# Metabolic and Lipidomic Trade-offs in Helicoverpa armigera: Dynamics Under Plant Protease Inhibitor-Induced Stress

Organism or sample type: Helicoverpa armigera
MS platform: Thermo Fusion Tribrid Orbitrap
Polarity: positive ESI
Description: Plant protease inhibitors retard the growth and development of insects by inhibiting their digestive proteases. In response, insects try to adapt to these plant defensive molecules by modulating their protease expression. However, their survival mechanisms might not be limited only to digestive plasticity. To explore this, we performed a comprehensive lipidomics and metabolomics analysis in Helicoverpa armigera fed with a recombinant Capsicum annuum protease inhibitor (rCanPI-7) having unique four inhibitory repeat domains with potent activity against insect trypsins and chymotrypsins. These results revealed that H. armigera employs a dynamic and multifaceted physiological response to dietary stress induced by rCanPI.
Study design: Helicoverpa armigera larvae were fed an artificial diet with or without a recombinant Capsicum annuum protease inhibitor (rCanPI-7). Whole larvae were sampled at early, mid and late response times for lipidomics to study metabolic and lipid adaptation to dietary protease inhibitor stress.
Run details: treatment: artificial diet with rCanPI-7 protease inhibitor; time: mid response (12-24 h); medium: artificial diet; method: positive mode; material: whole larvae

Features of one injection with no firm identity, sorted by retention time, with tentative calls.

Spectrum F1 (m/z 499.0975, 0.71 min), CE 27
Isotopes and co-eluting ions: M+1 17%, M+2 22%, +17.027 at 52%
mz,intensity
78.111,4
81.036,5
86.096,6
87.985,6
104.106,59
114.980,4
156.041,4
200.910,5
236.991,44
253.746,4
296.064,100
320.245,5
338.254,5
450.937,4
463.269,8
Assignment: By mass alone: 104.106 C5H14NO+, 86.096 C5H12N+.

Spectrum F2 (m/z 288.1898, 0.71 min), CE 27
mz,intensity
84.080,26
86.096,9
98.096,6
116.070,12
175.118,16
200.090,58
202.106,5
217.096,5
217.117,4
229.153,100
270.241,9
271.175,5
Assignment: By mass alone: 116.070 C5H10NO2+, 98.096 C6H12N+, 86.096 C5H12N+, 84.080 C5H10N+. The spectrum may be mixed.

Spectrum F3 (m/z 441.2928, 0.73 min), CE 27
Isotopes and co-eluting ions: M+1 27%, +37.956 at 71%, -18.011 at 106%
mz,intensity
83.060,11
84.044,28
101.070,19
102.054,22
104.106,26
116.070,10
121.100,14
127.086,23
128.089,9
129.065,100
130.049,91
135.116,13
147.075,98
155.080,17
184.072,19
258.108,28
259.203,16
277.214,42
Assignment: By mass alone: 135.116 C10H15+, 130.049 C5H8NO3+, 121.100 C9H13+, 116.070 C5H10NO2+, 104.106 C5H14NO+, 102.054 C4H8NO2+, 101.070 C4H9N2O+, 84.044 C4H6NO+, 83.060 C4H7N2+.

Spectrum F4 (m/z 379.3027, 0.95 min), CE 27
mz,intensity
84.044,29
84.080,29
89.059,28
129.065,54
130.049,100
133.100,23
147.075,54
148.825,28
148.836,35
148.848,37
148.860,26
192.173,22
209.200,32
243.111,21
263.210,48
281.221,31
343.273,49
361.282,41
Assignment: By mass alone: 130.049 C5H8NO3+, 89.059 C4H9O2+, 84.080 C5H10N+, 84.044 C4H6NO+. The spectrum may be mixed.

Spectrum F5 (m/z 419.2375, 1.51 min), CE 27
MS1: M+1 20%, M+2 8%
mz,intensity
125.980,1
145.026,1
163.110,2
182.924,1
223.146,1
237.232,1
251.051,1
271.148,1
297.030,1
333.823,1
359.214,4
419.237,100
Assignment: Neutral losses: C2H4O2 to 359.214. Formula candidates: C19H35N2O8+ (score 0.16, explains 69%).

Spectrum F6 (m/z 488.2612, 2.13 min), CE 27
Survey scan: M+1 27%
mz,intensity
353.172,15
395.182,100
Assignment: Formula candidates: C25H39NNaO7+ (score 0.13, explains 96%); C27H38NO7+ (score 0.08, explains 96%).

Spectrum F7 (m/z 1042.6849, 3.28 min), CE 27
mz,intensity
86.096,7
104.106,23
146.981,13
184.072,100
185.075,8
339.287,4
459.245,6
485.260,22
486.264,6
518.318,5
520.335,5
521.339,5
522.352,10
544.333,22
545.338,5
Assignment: By mass alone: 104.106 C5H14NO+, 86.096 C5H12N+. The spectrum may be mixed.

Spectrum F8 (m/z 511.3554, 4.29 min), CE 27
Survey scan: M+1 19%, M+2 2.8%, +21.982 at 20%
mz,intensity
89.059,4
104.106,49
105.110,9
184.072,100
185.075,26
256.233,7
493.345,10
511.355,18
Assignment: Neutral losses: H2O to 493.345. By mass alone: 104.106 C5H14NO+.

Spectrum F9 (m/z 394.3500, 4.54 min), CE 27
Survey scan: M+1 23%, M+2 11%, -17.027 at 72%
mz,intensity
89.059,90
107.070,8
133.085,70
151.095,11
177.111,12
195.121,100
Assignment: Ion C21H48NO5+, likely [M+NH4]+ of C21H44O5; structure open. This scan alone may not settle the call.
Ranked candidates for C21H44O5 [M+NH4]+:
  2-[2-[2-(2-tridecoxyethoxy)ethoxy]ethoxy]ethanol, CCCCCCCCCCCCCOCCOCCOCCOCCO, p=12%
  2-[2-[2-(2-tridecan-7-yloxyethoxy)ethoxy]ethoxy]ethanol, CCCCCCC(CCCCCC)OCCOCCOCCOCCO, p=6%
  CCCCCCCCCCCC(C)OCCOCCOCCOCCO (in silico), p=4%
  not listed, p=78%
Peak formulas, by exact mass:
  107.070 C4H11O3+
  151.095 C6H15O4+
  195.121 C8H19O5+

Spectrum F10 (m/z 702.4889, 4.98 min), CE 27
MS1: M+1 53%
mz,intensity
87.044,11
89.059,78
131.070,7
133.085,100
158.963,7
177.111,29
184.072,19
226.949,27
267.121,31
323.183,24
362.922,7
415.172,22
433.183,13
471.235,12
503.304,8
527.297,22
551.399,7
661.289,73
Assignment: By mass alone: 89.059 C4H9O2+, 87.044 C4H7O2+.

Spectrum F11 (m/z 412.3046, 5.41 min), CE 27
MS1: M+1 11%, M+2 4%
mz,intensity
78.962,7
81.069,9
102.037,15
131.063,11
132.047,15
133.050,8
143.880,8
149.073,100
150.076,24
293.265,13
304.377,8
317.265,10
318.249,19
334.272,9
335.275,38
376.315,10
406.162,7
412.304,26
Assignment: Best ion formula, uncertain: C23H43N2O2S+. The selected precursor is its M+1 isotope peak.

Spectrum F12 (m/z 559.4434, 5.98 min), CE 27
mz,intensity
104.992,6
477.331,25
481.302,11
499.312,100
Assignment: Best ion formula, uncertain: C34H59N2O4+. Another ion of the same compound would help confirm this. Some main peaks are unassigned, so the spectrum may be mixed. The spectrum may be mixed.

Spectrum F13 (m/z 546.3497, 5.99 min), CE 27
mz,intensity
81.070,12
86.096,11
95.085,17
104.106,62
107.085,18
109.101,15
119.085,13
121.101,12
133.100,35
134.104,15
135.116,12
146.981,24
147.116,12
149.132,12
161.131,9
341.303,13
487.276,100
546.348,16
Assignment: Probably LPC 18:0, C26H54NO7P, as [M+Na]+. This scan alone may not settle the call. The spectrum may be mixed.
Peak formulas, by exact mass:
  81.070 C6H9+
  86.096 C5H12N+
  95.085 C7H11+
  104.106 C5H14NO+
  107.085 C8H11+
  109.101 C8H13+
  119.085 C9H11+
  121.101 C9H13+
  133.100 C10H13+
  135.116 C10H15+
  146.981 C2H5NaO4P+
  147.116 C11H15+
  149.132 C11H17+
  161.131 C12H17+
  341.303 C21H41O3+
  487.276 C23H45NaO7P+ (C3H9N lost)
  546.348 precursor

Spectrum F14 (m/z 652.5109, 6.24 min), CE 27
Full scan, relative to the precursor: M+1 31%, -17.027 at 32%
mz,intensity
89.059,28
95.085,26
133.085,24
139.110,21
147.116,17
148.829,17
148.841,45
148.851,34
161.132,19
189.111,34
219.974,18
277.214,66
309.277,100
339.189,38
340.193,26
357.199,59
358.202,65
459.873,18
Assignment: By mass alone: 161.132 C12H17+, 147.116 C11H15+, 95.085 C7H11+, 89.059 C4H9O2+.

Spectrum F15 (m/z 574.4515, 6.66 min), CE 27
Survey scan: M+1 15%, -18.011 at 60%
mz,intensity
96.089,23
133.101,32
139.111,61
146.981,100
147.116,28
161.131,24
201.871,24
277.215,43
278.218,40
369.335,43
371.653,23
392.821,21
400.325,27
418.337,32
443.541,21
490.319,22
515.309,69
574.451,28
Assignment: Best ion formula, uncertain: C36H61O5+. The selected precursor is its M+1 isotope peak.

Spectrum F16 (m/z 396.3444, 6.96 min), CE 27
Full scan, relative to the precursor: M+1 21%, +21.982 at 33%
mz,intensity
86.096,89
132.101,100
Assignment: Probably FA 18:1 amide of leucine, C24H45NO3, as [M+H]+.
Peak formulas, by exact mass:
  86.096 C5H12N+
  132.101 C6H14NO2+

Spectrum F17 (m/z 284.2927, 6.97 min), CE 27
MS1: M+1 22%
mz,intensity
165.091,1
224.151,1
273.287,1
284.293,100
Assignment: The ion is C18H38NO+. This scan alone may not settle the call.

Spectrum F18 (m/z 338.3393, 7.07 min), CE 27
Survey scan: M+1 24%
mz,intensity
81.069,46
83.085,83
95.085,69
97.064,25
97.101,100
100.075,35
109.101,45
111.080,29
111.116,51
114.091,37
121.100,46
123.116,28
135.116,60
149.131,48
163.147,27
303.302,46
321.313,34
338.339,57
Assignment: Ion C22H44NO+, likely [M+H]+ of C22H43NO; structure open.
Peak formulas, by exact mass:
  81.069 C6H9+
  83.085 C6H11+
  95.085 C7H11+
  97.064 C6H9O+
  97.101 C7H13+
  100.075 C5H10NO+
  109.101 C8H13+
  111.080 C7H11O+
  111.116 C8H15+
  114.091 C6H12NO+
  121.100 C9H13+
  123.116 C9H15+
  135.116 C10H15+
  149.131 C11H17+
  163.147 C12H19+
  303.302 C22H39+ (H2O + NH3 lost)
  321.313 C22H41O+ (NH3 lost)
  338.339 precursor

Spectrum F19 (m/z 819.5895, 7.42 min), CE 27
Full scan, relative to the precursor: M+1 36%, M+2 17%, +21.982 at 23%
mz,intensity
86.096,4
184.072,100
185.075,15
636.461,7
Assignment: Probably PC 36:2;O2, C44H84NO10P, as [M+H]+. The selected precursor is its M+1 isotope peak.

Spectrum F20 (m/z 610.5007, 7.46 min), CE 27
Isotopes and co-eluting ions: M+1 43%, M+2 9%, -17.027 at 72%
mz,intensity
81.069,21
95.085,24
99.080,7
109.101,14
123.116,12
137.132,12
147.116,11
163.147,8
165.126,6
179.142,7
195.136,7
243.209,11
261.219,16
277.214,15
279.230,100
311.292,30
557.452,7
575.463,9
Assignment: Best ion formula, uncertain: C36H68NO6+.
Peak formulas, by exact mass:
  81.069 C6H9+
  95.085 C7H11+
  99.080 C6H11O+
  109.101 C8H13+
  123.116 C9H15+
  137.132 C10H17+
  147.116 C11H15+
  163.147 C12H19+
  165.126 C11H17O+
  179.142 C12H19O+
  195.136 C12H19O2+
  243.209 C18H27+
  261.219 C18H29O+
  277.214 C18H29O2+
  279.230 C18H31O2+
  311.292 C20H39O2+
  557.452 C36H61O4+ (2 H2O + NH3 lost)
  575.463 C36H63O5+ (H2O + NH3 lost)

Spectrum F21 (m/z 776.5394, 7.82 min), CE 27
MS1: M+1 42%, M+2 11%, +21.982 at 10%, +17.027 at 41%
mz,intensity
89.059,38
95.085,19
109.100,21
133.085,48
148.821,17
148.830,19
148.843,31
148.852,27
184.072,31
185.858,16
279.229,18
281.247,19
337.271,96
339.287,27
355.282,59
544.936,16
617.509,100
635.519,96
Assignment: Neutral losses: C2H8NO4P to 635.519. By mass alone: 109.100 C8H13+, 95.085 C7H11+, 89.059 C4H9O2+.

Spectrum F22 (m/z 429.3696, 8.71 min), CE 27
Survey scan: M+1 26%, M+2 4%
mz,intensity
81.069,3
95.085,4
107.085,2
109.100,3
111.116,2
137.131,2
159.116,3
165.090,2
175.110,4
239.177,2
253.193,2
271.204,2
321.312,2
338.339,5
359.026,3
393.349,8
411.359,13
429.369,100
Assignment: Ion C29H49O2+, likely [M+H]+ of C29H48O2; structure open. Class: Steroids and steroid derivatives.
Ranked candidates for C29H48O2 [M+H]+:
  CCC(CCC(C)C1CCC2C3C(=O)C=C4CC(O)CCC4(C)C3CCC12C)C(C)C, p=22%
  Stigmastane-3,6-dione, CCC(CCC(C)C1CCC2C3CC(=O)C4CC(=O)CCC4(C)C3CCC12C)C(C)C, p=9%
  CCC(CCC(C)C1CCC2C3C(C=O)=C4CC(O)CCC4(C)C3CCC12C)C(C)C, p=5%
  1alpha-Hydroxyvitamin D5, C=C1C(=CC=C2CCCC3(C)C2CCC3C(C)CCC(CC)C(C)C)CC(O)CC1O, p=4%
  not listed, p=60%
Peak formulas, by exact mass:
  81.069 C6H9+
  95.085 C7H11+
  107.085 C8H11+
  109.100 C8H13+
  111.116 C8H15+
  137.131 C10H17+
  159.116 C12H15+
  165.090 C10H13O2+
  175.110 C12H15O+
  271.204 C19H27O+
  321.312 C22H41O+
  393.349 C29H45+ (2 H2O lost)
  411.359 C29H47O+ (H2O lost)
  429.369 precursor

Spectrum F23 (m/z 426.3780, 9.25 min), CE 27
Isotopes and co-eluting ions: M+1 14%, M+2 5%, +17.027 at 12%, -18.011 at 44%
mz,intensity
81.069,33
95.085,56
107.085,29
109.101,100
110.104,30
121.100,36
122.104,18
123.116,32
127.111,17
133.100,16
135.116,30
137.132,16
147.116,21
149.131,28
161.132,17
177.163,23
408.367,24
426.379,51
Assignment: Neutral losses: H2O to 408.367. By mass alone: 161.132 C12H17+, 149.131 C11H17+, 147.116 C11H15+, 137.132 C10H17+, 135.116 C10H15+, 133.100 C10H13+, 123.116 C9H15+, 121.100 C9H13+, 109.101 C8H13+, 107.085 C8H11+, 95.085 C7H11+, 81.069 C6H9+.

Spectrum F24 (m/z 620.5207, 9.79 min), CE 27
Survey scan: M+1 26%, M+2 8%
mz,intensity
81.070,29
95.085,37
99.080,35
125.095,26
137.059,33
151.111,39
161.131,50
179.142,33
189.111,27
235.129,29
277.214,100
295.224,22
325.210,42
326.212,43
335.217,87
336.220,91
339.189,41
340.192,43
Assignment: By mass alone: 95.085 C7H11+, 81.070 C6H9+.

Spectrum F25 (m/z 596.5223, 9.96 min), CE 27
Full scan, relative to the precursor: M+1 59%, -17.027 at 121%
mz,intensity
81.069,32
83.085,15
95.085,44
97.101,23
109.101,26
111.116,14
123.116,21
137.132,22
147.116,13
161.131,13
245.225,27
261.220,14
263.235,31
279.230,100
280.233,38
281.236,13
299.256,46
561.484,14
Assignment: Ion C36H70NO5+, likely [M+NH4]+ of C36H66O5; structure open.
Ranked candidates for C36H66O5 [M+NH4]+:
  CCCCCC=CCC(CCCCCCCCC(=O)O)OC(CC=CCCCCC)CCCCCCCCC(=O)O, p=8%
  CCCCCCC(O)CC=CCCCCCCCC(=O)OC(CC=CCCCCCCCC(=O)O)CCCCCC, p=6%
  13-[(Z)-13-hydroxyoctadec-9-enoyl]oxyoctadec-9-enoic acid, CCCCCC(O)CCC=CCCCCCCCC(=O)OC(CCC=CCCCCCCCC(=O)O)CCCCC, p=3%
  not listed, p=83%
Peak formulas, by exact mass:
  81.069 C6H9+
  83.085 C6H11+
  95.085 C7H11+
  97.101 C7H13+
  109.101 C8H13+
  111.116 C8H15+
  123.116 C9H15+
  137.132 C10H17+
  147.116 C11H15+
  161.131 C12H17+
  245.225 C18H29+
  261.220 C18H29O+
  263.235 C18H31O+
  279.230 C18H31O2+
  299.256 C18H35O3+
  561.484 C36H65O4+ (H2O + NH3 lost)
